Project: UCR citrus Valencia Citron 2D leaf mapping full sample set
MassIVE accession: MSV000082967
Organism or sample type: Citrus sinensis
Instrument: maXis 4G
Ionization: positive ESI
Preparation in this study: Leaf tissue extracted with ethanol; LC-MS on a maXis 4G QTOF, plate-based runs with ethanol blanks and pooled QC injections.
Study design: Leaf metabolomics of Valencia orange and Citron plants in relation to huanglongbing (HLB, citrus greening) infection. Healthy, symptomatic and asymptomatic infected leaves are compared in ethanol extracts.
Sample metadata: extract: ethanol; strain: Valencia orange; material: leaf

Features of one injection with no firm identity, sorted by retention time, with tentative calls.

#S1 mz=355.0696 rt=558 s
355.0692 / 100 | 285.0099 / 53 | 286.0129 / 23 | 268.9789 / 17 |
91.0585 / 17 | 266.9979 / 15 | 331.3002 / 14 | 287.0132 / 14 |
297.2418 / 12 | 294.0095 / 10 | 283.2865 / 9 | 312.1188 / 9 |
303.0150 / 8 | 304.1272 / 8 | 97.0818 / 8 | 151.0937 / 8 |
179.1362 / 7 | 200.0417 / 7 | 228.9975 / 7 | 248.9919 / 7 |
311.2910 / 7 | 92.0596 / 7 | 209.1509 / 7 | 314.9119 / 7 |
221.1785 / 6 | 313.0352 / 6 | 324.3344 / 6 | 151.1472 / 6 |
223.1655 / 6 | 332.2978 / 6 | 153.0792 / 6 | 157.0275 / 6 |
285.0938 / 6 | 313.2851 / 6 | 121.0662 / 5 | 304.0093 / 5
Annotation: Ion formula probably C24H12NaO2+. May be an in-source fragment. Much of the strong signal is not assigned to this ion.

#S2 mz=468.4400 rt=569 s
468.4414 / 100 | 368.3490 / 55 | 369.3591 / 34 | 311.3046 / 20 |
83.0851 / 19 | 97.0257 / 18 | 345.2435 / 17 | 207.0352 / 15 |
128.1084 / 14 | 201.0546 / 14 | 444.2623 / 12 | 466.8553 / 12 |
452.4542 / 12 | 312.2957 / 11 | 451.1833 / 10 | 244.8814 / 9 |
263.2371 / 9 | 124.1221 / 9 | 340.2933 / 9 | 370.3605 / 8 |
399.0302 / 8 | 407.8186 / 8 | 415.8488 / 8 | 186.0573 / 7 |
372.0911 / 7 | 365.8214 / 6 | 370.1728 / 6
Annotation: Ion formula probably C29H58NO3+.

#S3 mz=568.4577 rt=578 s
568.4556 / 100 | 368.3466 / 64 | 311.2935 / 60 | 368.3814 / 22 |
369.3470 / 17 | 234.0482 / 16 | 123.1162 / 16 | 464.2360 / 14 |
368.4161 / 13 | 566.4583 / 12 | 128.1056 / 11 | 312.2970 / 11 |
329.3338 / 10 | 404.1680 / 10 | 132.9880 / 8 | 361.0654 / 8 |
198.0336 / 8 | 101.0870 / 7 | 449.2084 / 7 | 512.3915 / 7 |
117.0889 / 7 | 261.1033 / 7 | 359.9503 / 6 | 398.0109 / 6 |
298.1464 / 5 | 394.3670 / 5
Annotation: Ion formula probably C33H62NO6+. A better scan would help confirm this.

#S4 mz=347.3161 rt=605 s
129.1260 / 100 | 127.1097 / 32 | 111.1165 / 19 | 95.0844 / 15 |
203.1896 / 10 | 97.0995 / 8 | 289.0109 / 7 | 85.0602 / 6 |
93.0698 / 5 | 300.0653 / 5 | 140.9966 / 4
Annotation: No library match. No confident formula. By mass alone: 111.1165 C8H15+, 93.0698 C7H9+.

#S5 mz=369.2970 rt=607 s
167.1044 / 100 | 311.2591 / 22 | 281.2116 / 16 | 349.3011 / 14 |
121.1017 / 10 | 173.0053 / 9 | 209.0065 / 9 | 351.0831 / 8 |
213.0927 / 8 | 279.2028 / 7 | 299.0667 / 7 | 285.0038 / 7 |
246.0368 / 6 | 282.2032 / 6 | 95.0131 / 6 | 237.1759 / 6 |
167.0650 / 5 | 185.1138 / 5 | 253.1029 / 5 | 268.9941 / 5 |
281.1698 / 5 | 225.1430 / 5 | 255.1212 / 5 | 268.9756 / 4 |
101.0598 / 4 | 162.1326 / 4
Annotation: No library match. No confident formula. By mass alone: 121.1017 C9H13+, 95.0131 C5H3O2+.

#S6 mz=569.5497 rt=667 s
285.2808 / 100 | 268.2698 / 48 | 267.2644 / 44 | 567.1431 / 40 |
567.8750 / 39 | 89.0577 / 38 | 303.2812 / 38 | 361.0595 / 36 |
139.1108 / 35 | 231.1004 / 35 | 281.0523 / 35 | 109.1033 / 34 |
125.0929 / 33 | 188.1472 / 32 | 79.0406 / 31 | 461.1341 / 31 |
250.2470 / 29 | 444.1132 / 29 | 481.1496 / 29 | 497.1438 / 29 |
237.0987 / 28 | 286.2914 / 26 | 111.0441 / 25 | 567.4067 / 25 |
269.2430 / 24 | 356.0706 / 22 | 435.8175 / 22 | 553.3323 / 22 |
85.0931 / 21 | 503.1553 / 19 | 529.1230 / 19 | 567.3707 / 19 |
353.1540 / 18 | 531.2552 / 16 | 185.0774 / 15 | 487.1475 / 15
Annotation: Ion formula probably C36H73O4+. Much of the strong signal is not assigned to this ion.

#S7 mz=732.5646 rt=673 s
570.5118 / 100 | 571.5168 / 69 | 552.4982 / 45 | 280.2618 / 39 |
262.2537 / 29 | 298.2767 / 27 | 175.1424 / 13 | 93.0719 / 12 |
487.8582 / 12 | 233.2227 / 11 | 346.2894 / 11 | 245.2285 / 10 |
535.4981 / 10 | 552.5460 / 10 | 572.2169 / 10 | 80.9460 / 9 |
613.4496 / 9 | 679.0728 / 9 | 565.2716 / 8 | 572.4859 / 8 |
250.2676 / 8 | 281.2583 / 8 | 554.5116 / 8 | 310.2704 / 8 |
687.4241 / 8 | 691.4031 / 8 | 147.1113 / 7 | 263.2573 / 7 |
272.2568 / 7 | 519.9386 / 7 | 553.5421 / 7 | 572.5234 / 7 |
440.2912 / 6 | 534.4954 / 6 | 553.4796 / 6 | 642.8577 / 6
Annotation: A weak lead: HexCer 34:1;O4, C40H77NO10, [M+H]+. (p = 0.65).
Annotated peaks: 572.5234 C34H70NO5+; 572.4859 C33H66NO6+; 570.5118 C34H68NO5+; 554.5116 C34H68NO4+; 553.4796 C34H65O5+; 552.4982 C34H66NO4+; 280.2618 C18H34NO+; 272.2568 C16H34NO2+; 262.2537 C18H32N+

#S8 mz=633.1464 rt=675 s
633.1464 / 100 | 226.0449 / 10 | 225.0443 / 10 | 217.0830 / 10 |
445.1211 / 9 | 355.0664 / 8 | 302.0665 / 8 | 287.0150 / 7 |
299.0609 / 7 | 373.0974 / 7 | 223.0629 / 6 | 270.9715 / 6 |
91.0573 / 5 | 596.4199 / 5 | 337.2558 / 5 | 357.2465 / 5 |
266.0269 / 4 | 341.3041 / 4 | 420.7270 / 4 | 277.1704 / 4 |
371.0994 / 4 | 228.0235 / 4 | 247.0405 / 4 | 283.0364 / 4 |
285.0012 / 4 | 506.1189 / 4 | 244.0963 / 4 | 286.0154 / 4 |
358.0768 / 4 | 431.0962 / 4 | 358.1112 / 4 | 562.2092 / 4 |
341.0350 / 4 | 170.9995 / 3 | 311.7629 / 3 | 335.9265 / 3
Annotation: Ion formula probably C27H30NaO16+. A better scan would help confirm this. (p = 0.80).
Annotated peaks: 633.1464 C27H30NaO16+ (precursor); 355.0664 C15H15O10+; 299.0609 C9H15O11+; 287.0150 C12H8NaO7+; 247.0405 C7H12NaO8+; 217.0830 C11H14NaO3+

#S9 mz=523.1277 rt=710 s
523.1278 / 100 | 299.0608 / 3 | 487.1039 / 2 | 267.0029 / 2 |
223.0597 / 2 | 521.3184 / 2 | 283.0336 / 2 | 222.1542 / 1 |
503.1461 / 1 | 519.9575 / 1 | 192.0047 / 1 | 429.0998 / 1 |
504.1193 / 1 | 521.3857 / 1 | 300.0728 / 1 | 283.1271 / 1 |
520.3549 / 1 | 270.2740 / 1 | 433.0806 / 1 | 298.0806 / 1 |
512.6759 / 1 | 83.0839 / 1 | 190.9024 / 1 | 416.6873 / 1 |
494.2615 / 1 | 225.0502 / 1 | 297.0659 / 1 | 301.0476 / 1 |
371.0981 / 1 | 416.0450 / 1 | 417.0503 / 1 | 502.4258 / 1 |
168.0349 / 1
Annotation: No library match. No confident formula. Mass differences fit 2 H2O to 487.1039. By mass alone: 83.0839 C6H11+.

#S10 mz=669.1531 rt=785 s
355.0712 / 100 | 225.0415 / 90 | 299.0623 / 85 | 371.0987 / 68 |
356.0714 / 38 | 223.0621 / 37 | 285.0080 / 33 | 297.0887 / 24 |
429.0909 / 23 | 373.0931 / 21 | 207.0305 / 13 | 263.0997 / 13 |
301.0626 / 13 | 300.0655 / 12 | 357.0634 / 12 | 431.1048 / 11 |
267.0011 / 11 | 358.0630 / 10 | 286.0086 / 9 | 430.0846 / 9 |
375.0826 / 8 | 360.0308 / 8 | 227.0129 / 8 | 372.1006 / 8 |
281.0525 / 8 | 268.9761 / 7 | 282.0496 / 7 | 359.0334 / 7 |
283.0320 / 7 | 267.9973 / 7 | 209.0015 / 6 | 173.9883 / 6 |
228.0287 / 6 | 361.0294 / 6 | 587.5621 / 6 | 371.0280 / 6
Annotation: Likely siloxane background ion. (p = 0.95)

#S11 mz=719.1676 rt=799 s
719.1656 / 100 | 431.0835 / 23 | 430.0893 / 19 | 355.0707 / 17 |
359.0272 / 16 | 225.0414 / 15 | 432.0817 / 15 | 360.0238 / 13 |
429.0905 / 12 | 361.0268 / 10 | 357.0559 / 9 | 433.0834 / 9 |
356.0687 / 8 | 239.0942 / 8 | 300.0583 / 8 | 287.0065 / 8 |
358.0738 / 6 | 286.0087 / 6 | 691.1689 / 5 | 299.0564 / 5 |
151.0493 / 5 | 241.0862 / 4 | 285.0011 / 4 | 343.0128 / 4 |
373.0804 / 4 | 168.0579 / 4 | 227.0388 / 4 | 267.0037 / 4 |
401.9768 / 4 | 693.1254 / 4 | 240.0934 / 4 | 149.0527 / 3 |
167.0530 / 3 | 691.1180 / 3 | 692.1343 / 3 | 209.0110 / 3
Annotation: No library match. No confident formula. Mass differences fit CO to 691.1689.

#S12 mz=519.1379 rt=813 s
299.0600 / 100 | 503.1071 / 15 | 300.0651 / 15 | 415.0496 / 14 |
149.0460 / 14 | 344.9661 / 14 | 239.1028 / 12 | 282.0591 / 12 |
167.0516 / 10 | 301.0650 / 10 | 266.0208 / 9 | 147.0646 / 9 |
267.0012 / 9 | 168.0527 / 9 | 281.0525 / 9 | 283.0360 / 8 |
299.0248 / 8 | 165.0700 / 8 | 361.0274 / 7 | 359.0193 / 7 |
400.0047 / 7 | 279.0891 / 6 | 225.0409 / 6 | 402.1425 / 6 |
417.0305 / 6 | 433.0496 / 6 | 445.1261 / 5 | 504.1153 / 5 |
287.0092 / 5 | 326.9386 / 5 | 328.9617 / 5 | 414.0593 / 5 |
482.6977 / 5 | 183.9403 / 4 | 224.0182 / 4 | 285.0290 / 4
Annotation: Likely siloxane background ion. A better scan would help confirm this. (p = 0.93)

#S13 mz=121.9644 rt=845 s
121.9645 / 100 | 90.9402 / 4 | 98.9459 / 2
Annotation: Likely inorganic or metal-containing ion. A better scan would help confirm this. (p = 0.75)
